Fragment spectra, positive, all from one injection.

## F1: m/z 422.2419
strong (>30%): 130.0648 [C9H8N+] 168.1015 [C9H14NO2+]
medium (5-30%): 180.1017 [C10H14NO2+] 295.1436 [C18H19N2O2+] 131.0675 108.0791
weak (<5%): 286.0245 181.1067 150.0902 169.1069 296.1436 293.1848 385.3104 275.1709 161.1313 213.1620 233.1630 126.0898
What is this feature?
Best ion formula, uncertain: C25H32N3O3+. tR 5.1 min.

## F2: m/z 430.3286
strong (>30%): 412.3196 [C27H42NO2+ loss of H2O] 414.3362
medium (5-30%): 413.3245 112.0753 [C6H10NO+] 415.3382 271.2064 [C19H27O+] 161.1290
weak (<5%): 255.2130 273.2224 [C19H29O+] 289.2198 124.1099 149.0943 162.1378 159.1115 163.1063 175.1464 272.2074 394.3069
What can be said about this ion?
Likely formula C27H43NO3 ([M+H]+, ion C27H44NO3+). Class: Steroids and steroid derivatives. This scan alone may not settle the call. tR 4.3 min.
Possible structures for C27H43NO3 [M+H]+ (probability): CC1CNC2C(C)C3C(CC4C5CCC6CC(=O)CCC6(C)C5CCC43C)OC2(O)C1 (in silico) (0.09) | CC1CNC2C(C)C3CCC4C5CCC6CC(O)CCC6(C)C5CC4(C)C3OC23OC13 (0.03) | CC1CNC2(OC3CC4C5CCC6CC(=O)CCC6(C)C5CCC4(C)C3C2C)C(O)C1 (in silico) (0.03) | other (0.85)

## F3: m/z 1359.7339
strong (>30%): 437.3040 [C29H41O3+] 455.3142 [C29H43O4+] 235.1321 [C14H19O3+] 438.3110 [C29H42O3+•] 201.1630 [C15H21+]
medium (5-30%): 453.2991 [C29H41O4+] 391.3016 187.1479 [C14H19+] 481.2912 [C30H41O5+] 203.1778 [C15H23+] 419.2943 [C29H39O2+] 435.2881 [C29H39O3+] 439.3204 [C29H43O3+] 409.3092 [C28H41O2+] 173.1342 499.3054 [C30H43O6+] 191.1796 [C14H23+] 483.3040 [C37H39+]
Identity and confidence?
[M+H]+ of C72H110O24; probably Coreanoside F1, CC1CCC2(C(=O)OC3OC(CO)C(O)C(O)C3O)CCC3(C)C(=CCC4C5(C)CC(O)C(O)C(C)(C(=O)OC6C(O)CC7(C)C(CCC8(C)C7CC=C7C9C(C(=O)OC%10OC(CO)C(O)C(O)C%10O)(CCC(C)C9(C)O)CCC78C)C6(CO)C(=O)O)C5CCC43C)C2C1(C)O or a near isomer. tR 4.3 min.
Possible structures for C72H110O24 [M+H]+ (probability): Coreanoside F1, CC1CCC2(C(=O)OC3OC(CO)C(O)C(O)C3O)CCC3(C)C(=CCC4C5(C)CC(O)C(O)C(C)(C(=O)OC6C(O)CC7(C)C(CCC8(C)C7CC=C7C9C(C(=O)OC%10OC(CO)C(O)C(O)C%10O)(CCC(C)C9(C)O)CCC78C)C6(CO)C(=O)O)C5CCC43C)C2C1(C)O (0.26) | CC1(C)CCC2(C(=O)OC3OC(CO)C(O)C(O)C3O)CCC3(C)C(=CCC4C5(C)CC(O)C(O)C(C)(C(=O)OC6C(O)CC7(C)C(CCC8(C)C7CC=C7C9C(O)C(C)(C)CCC9(C(=O)OC9OC(CO)C(O)C(O)C9O)CCC78C)C6(CO)C(=O)O)C5CCC43C)C2C1O (0.07) | other (0.67)

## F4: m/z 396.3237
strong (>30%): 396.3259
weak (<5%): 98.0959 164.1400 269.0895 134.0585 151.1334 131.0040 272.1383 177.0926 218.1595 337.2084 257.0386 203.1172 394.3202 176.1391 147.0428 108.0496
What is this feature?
Ion formula C27H42NO+; adduct and structure open. This scan alone may not settle the call. tR 4.5 min.

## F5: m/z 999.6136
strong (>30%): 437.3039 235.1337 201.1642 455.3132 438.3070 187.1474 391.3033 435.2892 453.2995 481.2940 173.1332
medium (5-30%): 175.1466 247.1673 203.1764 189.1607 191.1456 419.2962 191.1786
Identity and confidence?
By mass alone: 173.1332 C13H17+. Formula: undetermined. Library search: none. tR 4.3 min.

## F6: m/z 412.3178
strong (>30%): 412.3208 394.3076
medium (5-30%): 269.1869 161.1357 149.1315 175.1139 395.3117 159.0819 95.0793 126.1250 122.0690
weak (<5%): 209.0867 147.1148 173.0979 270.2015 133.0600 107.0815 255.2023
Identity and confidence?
Ion formula C27H42NO2+; adduct and structure open. This scan alone may not settle the call. tR 4.9 min.

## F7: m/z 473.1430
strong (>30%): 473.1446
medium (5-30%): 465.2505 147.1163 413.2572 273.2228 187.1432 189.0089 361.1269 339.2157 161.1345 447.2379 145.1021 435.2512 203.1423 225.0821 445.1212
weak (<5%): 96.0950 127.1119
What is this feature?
Ion formula C22H27ClN2NaO6+; adduct and structure open. Another ion of the same compound would help confirm this. tR 5.6 min.

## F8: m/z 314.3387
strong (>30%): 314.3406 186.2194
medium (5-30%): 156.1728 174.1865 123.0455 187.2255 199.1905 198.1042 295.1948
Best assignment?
Best ion formula, uncertain: C20H44NO+. This scan alone may not settle the call. tR 5.2 min.

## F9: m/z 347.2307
strong (>30%): 175.0867 [C10H11N2O+] 347.2320 [C20H31N2O3+ (precursor)] 149.0684 218.0815 [C12H12NO3+] 221.0905 [C11H13N2O3+] 256.2618 192.0646 [C10H10NO3+] 91.0545 [C7H7+]
medium (5-30%): 287.2089 159.0666 [C10H9NO+•] 161.0710 [C9H9N2O+] 244.2052 [C17H26N+] 130.0633 219.0847 146.0601 [C9H8NO+] 158.0623 176.0892 187.0723
Which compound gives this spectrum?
Likely formula C20H30N2O3 ([M+H]+, ion C20H31N2O3+). tR 5.1 min.

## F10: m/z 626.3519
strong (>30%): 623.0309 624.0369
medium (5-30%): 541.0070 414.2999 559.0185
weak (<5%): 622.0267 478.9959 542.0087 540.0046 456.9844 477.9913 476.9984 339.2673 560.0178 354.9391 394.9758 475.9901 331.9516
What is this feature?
Ion formula C32H52NO11+; adduct and structure open. Some main peaks are unassigned, so the spectrum may be mixed. tR 4.5 min.

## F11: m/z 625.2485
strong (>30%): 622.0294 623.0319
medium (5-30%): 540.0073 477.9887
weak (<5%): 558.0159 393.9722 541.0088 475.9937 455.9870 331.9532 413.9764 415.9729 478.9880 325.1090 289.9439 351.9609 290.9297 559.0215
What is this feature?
Best ion formula, uncertain: C36H37N2O8+. Some main peaks are unassigned, so the spectrum may be mixed. tR 4.4 min.

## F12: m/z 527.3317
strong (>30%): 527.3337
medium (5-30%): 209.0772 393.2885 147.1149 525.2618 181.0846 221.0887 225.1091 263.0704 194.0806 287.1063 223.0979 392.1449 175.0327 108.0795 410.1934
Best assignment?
Best ion formula, uncertain: C30H48NaO6+. tR 4.7 min.

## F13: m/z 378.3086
strong (>30%): 305.2944 [C20H37N2+ loss of C2H3NO2] 332.3055 [C21H38N3+ loss of CH2O2]
medium (5-30%): 378.3102 [C22H40N3O2+ (precursor)] 306.2992 334.3191 [C21H40N3+ loss of CO2] 122.0722 95.0613 267.9437 333.2994 107.0585 335.3249
weak (<5%): 303.2865 333.1549 121.0965 [C4H13N2O2+] 213.1700 116.9679 95.0861 110.0718
What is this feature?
Likely formula C22H39N3O2 ([M+H]+, ion C22H40N3O2+). Class: Carboxylic acids and derivatives. This scan alone may not settle the call. tR 5.2 min.
Possible structures for C22H39N3O2 [M+H]+ (probability): CCCCCCCCCCCCCCCC1NC(C(=O)O)Cc2[nH]cnc21 (in silico) (0.16) | other (0.84)

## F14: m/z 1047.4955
strong (>30%): 429.2998 [C27H41O4+]
medium (5-30%): 591.3524 [C33H51O9+] 315.2322 [C21H31O2+] 295.1039 430.3068 [C27H42O4+•] 145.0461 411.2949 [C20H43O8+] 163.0591 [C6H11O5+] 412.2976 127.0352 155.0715 183.1411 592.3633
weak (<5%): 259.0562 431.3083 96.9941 325.1081 539.2147
What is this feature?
Likely formula C50H78O23 ([M+H]+, ion C50H79O23+). tR 4.7 min.
Possible structures for C50H78O23 [M+H]+ (probability): CC1CCC2(OC1)OC1CC3C4CCC5CC(OC6OC(CO)C(OC7OC(CO)C(O)C(OC8OCC(O)C(O)C8O)C7OC7OC(CO)C(O)C(O)C7O)C(O)C6O)CCC5(C)C4=CC(=O)C3(C)C1C2C (0.30) | other (0.70)

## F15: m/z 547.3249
strong (>30%): 422.2432 [C25H32N3O3+] 255.1490 [C16H19N2O+]
medium (5-30%): 423.2469 547.3292 [C32H43N4O4+ (precursor)] 256.1534
weak (<5%): 424.2500 362.2220 271.1445 404.2329 257.1607 243.1448
Best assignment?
Likely formula C32H42N4O4 ([M+H]+, ion C32H43N4O4+). Class: Tetrapyrroles and derivatives. tR 5.0 min.

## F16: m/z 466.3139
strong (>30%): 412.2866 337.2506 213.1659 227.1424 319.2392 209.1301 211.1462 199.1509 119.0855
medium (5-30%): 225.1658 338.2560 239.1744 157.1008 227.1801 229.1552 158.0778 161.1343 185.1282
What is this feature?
Ion formula C26H44NO6+; adduct and structure open. Another ion of the same compound would help confirm this. tR 4.5 min.

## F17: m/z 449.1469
strong (>30%): 286.0267 [C15H9ClNO3+] 337.0235 [C14H10ClN2O6+] 318.0527 [C16H13ClNO4+]
medium (5-30%): 288.0274 [C11H11ClNO6+] 393.0880 287.0302 86.0597 [C4H8NO+] 258.0290 [C11H11ClO5+•] 147.1172 [C11H15+] 161.1309 199.1122 [C14H15O+] 320.0496 271.1996 253.1986 260.0246 337.2374 109.0984 144.0768
Which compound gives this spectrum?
Likely formula C22H25ClN2O6 ([M+H]+, ion C22H26ClN2O6+). This scan alone may not settle the call. tR 5.0 min.
Possible structures for C22H25ClN2O6 [M+H]+ (probability): CCOC(=O)c1c(COCCNC(C)=O)nc(C)c(C(=O)OC)c1-c1ccccc1Cl (in silico) (0.18) | other (0.82)

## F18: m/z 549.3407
strong (>30%): 424.2588 [C25H34N3O3+] 549.3393 [C32H45N4O4+ (precursor)] 300.1833 [C18H24N2O2+•] 425.2610 299.1761 [C18H23N2O2+] 285.1591 [C17H21N2O2+]
medium (5-30%): 257.1630 [C16H21N2O+] 301.1873 422.2390 187.1196 126.0889 245.1634 [C15H21N2O+] 394.2119 [C23H28N3O3+] 364.2410 351.2235 423.2383 [C24H31N4O3+] 547.3071 105.0387
What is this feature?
Best ion formula, uncertain: C32H45N4O4+. tR 4.9 min.

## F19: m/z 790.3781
strong (>30%): 409.1618 [C24H25O6+] 105.0701 [C8H9+] 121.0640 [C8H9O+] 387.1813 [C22H27O6+] 267.1217 [C14H19O5+]
medium (5-30%): 129.0548 [C6H9O3+] 410.1710 [C24H26O6+•] 147.0618 106.0714 268.1256 388.1788 [C14H30NO11+] 405.2238 [C23H33O6+] 122.0672 119.0853 [C9H11+] 155.0671 111.0463
weak (<5%): 81.0367 328.1653
What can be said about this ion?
Best ion formula, uncertain: C44H56NO12+. Another ion of the same compound would help confirm this. tR 5.4 min.

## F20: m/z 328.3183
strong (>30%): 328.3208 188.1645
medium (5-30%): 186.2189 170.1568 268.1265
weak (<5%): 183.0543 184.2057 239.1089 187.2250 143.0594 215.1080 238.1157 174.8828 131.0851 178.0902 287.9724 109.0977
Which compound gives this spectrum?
Ion formula C20H42NO2+; adduct and structure open. tR 5.2 min.

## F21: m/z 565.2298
strong (>30%): 265.0852 [C17H13O3+] 291.0657 [C18H11O4+]
medium (5-30%): 247.0742 [C17H11O2+] 266.0922 [C17H14O3+•] 121.0643 [C8H9O+] 263.0688 [C17H11O3+] 237.0919 [C16H13O2+] 171.0452 402.1621 219.0844 248.0803 292.0700
weak (<5%): 99.0469 164.0685 428.1652 194.0799 403.1743 325.0596
Annotation?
[M+H]+ of C34H32N2O6; a weak lead is O=C(C=Cc1ccc2c(c1)C(C(=O)NCCc1ccc(O)cc1)C(c1ccc(O)cc1)O2)NCCc1ccc(O)cc1 or something close to it. Class: 2-arylbenzofuran flavonoids. tR 4.6 min.
Possible structures for C34H32N2O6 [M+H]+ (probability): O=C(C=Cc1ccc2c(c1)C(C(=O)NCCc1ccc(O)cc1)C(c1ccc(O)cc1)O2)NCCc1ccc(O)cc1 (0.49) | other (0.51)

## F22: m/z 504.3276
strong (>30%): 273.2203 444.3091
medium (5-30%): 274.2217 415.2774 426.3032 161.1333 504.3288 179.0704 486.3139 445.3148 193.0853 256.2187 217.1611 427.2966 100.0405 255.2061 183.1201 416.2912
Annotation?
Neutral losses: C2H4O2 to 444.3091. Formula: undetermined. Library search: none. tR 4.4 min.

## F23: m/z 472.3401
strong (>30%): 271.2045 [C19H27O+] 412.3184 [C27H42NO2+ loss of C2H4O2] 161.1333
medium (5-30%): 383.2932 [C26H39O2+ loss of C3H7NO2] 413.3223 149.0964 [C10H13O+] 472.3468 [C29H46NO4+ (precursor)] 394.3074 163.1133 414.3319 147.1185 454.3341 159.1184 201.1583 131.0888 255.2150 187.1472 [C14H19+] 253.1967
What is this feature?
Best ion formula, uncertain: C29H46NO4+. This scan alone may not settle the call. tR 5.1 min.

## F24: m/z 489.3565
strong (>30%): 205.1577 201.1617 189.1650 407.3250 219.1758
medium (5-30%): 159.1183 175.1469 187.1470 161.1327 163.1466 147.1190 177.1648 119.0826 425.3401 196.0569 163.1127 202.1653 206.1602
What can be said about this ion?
Best ion formula, uncertain: C30H49O5+. This scan alone may not settle the call. tR 5.7 min.

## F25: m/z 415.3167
strong (>30%): 255.2100 [C19H27+] 398.3419 273.2211 [C19H29O+] 161.1320 [C12H17+]
medium (5-30%): 159.1159 [C12H15+] 147.1171 [C11H15+] 274.2261 173.1322 [C13H17+] 256.2170 [C19H28+•] 133.1036 399.3406 126.1291 151.1115 [C10H15O+] 225.1595 145.1000 [C11H13+] 105.0683 107.0870 149.1316 [C11H17+]
What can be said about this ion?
Ion formula C27H43O3+; adduct and structure open. This scan alone may not settle the call. tR 5.0 min.

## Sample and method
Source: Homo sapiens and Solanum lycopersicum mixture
Mass spectrometer: maXis
Extract: 70/30 methanol/water, SPE Oasis HLB
Material: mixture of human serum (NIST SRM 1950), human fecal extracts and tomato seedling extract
Serum percent: 25
Project: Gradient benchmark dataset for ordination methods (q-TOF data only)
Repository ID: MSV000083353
